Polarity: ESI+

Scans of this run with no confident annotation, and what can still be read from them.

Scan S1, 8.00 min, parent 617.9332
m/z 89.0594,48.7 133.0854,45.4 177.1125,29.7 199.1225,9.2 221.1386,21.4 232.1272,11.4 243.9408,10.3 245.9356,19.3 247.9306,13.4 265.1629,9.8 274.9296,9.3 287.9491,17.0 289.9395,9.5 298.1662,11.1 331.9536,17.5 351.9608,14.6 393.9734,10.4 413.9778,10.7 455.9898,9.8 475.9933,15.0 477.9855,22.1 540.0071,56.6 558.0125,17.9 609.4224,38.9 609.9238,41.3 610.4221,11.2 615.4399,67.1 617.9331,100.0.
Reads as inorganic or metal-containing ion. A better scan would help confirm this.

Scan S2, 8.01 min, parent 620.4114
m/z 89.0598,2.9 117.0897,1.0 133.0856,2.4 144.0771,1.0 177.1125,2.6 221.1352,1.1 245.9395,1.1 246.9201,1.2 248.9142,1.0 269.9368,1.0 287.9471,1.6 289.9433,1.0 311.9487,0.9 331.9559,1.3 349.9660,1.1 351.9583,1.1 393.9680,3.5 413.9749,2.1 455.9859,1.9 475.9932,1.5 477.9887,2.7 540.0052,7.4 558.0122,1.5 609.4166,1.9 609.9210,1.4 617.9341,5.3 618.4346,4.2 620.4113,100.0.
Low-mass fragments fit 133.0856 C6H13O3+, 89.0598 C4H9O2+.

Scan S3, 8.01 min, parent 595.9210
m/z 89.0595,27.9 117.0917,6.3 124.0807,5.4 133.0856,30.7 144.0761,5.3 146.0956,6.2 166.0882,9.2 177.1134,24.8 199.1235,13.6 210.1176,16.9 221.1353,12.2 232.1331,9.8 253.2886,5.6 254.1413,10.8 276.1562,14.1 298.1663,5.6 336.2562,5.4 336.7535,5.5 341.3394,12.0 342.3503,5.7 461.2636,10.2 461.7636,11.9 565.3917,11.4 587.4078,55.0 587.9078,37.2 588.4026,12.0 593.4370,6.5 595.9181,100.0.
Low-mass fragments fit 146.0956 C10H12N+, 144.0761 C5H10N3O2+, 133.0856 C6H13O3+, 89.0595 C4H9O2+.

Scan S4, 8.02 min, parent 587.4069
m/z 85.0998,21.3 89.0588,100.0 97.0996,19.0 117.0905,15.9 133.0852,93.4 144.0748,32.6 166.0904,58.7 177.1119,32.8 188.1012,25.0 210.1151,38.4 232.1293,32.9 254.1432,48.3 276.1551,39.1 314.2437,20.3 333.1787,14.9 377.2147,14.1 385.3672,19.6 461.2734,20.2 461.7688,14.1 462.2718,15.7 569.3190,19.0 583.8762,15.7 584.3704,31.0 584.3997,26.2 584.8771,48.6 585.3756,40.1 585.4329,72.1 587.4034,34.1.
Low-mass fragments fit 89.0588 C4H9O2+.

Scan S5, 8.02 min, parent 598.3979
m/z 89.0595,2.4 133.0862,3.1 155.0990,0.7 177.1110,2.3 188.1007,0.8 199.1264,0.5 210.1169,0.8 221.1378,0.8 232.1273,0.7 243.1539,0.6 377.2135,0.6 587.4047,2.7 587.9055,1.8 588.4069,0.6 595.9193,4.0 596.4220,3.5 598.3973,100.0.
Low-mass fragments fit 133.0862 C6H13O3+, 89.0595 C4H9O2+.

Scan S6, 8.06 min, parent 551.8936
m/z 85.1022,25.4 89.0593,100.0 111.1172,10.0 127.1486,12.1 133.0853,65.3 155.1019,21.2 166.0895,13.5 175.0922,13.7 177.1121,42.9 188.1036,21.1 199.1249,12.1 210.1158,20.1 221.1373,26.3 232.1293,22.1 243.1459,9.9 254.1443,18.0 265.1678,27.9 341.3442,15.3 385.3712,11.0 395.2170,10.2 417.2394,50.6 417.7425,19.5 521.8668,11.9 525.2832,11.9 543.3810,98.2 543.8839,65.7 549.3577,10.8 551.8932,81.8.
Low-mass fragments fit 111.1172 C8H15+, 89.0593 C4H9O2+.

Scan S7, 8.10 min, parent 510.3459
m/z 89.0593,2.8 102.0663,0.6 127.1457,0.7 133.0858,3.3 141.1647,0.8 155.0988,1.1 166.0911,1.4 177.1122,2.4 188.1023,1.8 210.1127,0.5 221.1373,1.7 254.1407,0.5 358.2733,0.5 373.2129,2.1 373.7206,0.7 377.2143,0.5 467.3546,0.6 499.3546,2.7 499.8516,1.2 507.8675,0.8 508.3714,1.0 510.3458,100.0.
Best ion formula, uncertain: C25H54NO5P2+. A better scan would help confirm this.

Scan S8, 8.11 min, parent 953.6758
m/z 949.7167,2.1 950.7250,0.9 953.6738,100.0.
Best ion formula, uncertain: C48H98NaO16+. Another ion of the same compound would help confirm this.

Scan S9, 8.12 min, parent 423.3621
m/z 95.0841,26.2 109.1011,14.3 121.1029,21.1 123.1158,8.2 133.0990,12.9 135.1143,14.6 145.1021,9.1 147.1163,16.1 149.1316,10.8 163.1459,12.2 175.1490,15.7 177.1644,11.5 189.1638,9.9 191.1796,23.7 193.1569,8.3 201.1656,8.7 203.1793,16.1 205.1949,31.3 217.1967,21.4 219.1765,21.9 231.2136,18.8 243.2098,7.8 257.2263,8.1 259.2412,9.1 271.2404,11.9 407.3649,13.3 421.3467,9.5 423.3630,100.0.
Ion formula C30H47O+; adduct and structure open. A better scan would help confirm this.

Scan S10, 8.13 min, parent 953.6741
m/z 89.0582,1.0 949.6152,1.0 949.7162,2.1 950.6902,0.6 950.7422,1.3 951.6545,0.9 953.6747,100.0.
Best ion formula, uncertain: C48H98NaO16+. Another ion of the same compound would help confirm this.

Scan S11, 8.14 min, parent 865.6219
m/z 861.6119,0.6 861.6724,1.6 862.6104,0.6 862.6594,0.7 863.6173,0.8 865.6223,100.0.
Best ion formula, uncertain: C44H90NaO14+. Another ion of the same compound would help confirm this.

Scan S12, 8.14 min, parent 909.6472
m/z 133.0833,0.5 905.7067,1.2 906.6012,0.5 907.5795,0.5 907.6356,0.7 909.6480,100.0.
Best ion formula, uncertain: C46H94NaO15+. Another ion of the same compound would help confirm this.

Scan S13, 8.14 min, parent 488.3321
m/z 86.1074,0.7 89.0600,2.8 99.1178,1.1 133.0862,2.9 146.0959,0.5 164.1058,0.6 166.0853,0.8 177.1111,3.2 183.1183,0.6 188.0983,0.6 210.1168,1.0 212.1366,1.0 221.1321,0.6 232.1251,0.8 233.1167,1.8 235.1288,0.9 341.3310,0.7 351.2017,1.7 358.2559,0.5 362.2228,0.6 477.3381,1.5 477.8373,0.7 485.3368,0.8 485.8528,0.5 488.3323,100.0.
Low-mass fragments fit 146.0959 C10H12N+, 133.0862 C6H13O3+, 89.0600 C4H9O2+.

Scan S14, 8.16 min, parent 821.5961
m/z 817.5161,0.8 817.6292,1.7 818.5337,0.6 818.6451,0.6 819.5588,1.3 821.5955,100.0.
Best ion formula, uncertain: C42H86NaO13+. Another ion of the same compound would help confirm this.

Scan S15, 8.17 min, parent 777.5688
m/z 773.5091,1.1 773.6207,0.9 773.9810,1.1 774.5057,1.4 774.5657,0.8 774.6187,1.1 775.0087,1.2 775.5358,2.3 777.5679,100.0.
Best ion formula, uncertain: C40H82NaO12+. Another ion of the same compound would help confirm this.

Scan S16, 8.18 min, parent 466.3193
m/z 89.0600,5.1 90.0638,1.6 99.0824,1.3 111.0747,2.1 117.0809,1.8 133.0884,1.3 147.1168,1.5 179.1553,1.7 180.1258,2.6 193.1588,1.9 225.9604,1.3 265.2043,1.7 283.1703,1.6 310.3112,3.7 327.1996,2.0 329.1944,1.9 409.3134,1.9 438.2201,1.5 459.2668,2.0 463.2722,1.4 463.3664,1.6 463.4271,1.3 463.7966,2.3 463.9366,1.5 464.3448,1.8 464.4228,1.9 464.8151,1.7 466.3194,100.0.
Low-mass fragments fit 147.1168 C11H15+, 89.0600 C4H9O2+.

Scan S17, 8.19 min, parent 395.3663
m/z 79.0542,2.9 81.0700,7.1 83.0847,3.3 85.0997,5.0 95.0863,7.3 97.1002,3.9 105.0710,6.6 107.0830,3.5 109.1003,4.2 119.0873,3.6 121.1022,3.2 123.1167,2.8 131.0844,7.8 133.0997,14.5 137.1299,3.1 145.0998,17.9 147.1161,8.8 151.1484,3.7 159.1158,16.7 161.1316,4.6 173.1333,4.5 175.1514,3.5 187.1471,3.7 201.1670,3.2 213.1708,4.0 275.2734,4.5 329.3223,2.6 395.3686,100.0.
Best ion formula, uncertain: C29H47+. Class: Steroids and steroid derivatives. A better scan would help confirm this.
Ranked candidates: Ikshusterol, CCC(CCC(C)C1CCC2C3C(O)C=C4CC(O)CCC4(C)C3CCC12C)C(C)C as [M+H-2H2O]+, p=0.15; Stigmast-4-ene-3,6-diol, CCC(CCC(C)C1CCC2C3CC(O)C4=CC(O)CCC4(C)C3CCC12C)C(C)C as [M+H-2H2O]+, p=0.04; CCC(CCC(C)C1CCC2C3C=CC4=CC=CCC4(C)C3CCC12C)C(C)C as [M+H]+, p=0.03; none of these, p=0.78
Annotated peaks: 275.2734 = C20H35+; 187.1471 = C14H19+; 161.1316 = C12H17+; 159.1158 = C12H15+; 151.1484 = C11H19+; 147.1161 = C11H15+; 145.0998 = C11H13+; 131.0844 = C10H11+; 123.1167 = C9H15+; 109.1003 = C8H13+; 97.1002 = C7H13+; 83.0847 = C6H11+; 81.0700 = C6H9+; 79.0542 = C6H7+

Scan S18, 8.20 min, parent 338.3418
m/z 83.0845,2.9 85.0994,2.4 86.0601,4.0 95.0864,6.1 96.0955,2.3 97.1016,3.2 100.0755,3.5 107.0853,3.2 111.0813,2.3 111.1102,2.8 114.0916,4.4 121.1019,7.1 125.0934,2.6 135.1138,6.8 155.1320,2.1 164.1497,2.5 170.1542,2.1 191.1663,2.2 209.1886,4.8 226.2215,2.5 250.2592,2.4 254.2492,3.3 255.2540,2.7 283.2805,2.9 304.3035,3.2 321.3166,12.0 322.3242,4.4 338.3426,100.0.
Ion formula C22H44NO+; adduct and structure open.

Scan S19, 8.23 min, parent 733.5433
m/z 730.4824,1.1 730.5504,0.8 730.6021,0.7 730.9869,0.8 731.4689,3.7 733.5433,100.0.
Best ion formula, uncertain: C38H78NaO11+. Another ion of the same compound would help confirm this.
